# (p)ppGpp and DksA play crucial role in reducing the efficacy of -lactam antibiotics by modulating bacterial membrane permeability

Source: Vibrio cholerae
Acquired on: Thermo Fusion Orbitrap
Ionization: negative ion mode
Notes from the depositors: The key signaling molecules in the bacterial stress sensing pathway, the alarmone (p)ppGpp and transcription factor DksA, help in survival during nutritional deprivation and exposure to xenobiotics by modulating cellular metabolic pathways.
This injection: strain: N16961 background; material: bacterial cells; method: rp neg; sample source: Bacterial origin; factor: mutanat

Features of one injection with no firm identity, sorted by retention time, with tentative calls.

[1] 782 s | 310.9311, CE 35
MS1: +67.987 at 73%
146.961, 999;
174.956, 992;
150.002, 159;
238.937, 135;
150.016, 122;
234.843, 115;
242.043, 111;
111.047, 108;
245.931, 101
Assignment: Likely inorganic or metal-containing ion. Estimated probability 0.80.

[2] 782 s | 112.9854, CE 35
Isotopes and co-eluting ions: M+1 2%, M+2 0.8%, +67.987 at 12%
68.995, 999 [CF3- loss of CO2];
84.990, 51 [CF3O- loss of CO]
Assignment: Tentatively Trifluoroacetic acid, O=C(O)C(F)(F)F (C2HF3O2, [M-H]-). Estimated probability 0.51.
Structure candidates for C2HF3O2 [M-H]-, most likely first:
  Trifluoroacetic acid, O=C(O)C(F)(F)F, p=0.51
  something else, p=0.49

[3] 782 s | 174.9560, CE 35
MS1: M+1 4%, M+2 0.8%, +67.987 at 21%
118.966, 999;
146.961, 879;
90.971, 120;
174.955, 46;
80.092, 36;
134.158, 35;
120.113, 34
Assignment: Reads as calcium adduct ion (CaC3H3O6-). Estimated probability 0.89.

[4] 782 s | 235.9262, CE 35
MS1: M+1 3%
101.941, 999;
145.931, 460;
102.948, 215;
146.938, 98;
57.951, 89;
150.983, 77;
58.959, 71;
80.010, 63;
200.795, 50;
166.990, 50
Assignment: Likely inorganic or metal-containing ion. Estimated probability 0.80.

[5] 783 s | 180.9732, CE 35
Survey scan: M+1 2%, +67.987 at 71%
92.993, 999;
112.985, 963 [C2F3O2- loss of CHNaO2];
136.983, 858 [C2HF3NaO2- loss of CO2];
92.919, 299;
110.040, 116
Assignment: Tentatively Trifluoroacetic acid, O=C(O)C(F)(F)F (C2HF3O2, [M-H+HCOONa]-). Another ion of the same compound would help confirm this. Estimated probability 0.69.

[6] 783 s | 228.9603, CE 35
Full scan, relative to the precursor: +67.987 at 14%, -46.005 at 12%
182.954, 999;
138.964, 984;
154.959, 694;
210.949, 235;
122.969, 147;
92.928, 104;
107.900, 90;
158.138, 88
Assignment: Likely inorganic or metal-containing ion. Estimated probability 0.80.

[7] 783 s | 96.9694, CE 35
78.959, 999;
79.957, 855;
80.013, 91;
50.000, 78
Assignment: Likely inorganic or metal-containing ion. Estimated probability 0.65. The spectrum may be mixed.

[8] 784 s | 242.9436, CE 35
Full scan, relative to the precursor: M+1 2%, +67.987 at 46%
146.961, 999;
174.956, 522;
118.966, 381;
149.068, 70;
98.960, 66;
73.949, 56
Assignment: Likely inorganic or metal-containing ion. This scan alone may not settle the call. Estimated probability 0.78.

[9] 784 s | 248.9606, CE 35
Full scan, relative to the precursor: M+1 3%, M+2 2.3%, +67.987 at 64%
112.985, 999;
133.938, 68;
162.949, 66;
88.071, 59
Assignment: Likely inorganic or metal-containing ion. Estimated probability 0.65.

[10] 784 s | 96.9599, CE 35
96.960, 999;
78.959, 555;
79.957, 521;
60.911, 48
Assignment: Likely inorganic or metal-containing ion. This scan alone may not settle the call. Estimated probability 0.78.

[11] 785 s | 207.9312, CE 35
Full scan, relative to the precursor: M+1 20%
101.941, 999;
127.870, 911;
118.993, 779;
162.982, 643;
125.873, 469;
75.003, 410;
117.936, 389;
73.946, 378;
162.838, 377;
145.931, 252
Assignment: Likely inorganic or metal-containing ion. Estimated probability 0.80.

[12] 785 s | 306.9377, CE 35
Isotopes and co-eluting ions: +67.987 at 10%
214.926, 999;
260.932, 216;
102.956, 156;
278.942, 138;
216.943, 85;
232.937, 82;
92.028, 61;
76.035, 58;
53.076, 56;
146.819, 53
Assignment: Likely inorganic or metal-containing ion. Estimated probability 0.80.

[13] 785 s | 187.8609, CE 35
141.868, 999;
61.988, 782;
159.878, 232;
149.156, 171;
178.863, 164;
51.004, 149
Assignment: Likely inorganic or metal-containing ion. Estimated probability 0.80.

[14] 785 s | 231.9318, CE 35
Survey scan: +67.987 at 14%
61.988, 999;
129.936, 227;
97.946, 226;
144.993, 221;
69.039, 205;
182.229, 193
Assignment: Likely inorganic or metal-containing ion. Estimated probability 0.80.

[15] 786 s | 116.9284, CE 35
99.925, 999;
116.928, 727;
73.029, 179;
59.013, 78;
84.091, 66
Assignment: Likely inorganic or metal-containing ion. This scan alone may not settle the call. Estimated probability 0.78.
